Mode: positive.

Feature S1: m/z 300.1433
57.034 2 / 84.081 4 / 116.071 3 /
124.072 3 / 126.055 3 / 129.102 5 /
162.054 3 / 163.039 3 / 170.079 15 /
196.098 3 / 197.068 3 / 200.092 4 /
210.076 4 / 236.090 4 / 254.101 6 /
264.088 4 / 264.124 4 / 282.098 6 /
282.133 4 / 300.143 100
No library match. Formula: undetermined. Losses from the precursor: H2O to 282.133, 2 H2O to 264.124. Low-mass fragments fit 129.102 C6H13N2O+, 126.055 C6H8NO2+, 116.071 C5H10NO2+, 84.081 C5H10N+, 57.034 C3H5O+. Possible markers: 84.081 (lysine or pipecolate immonium). Retention 2.3 min.

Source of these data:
Sample origin: Hylobates lar
Acquired on: Q Exactive
Extract: 50% methanol
Material: feces
Method: LC-MS/MS, Q Exactive, DDA
Title: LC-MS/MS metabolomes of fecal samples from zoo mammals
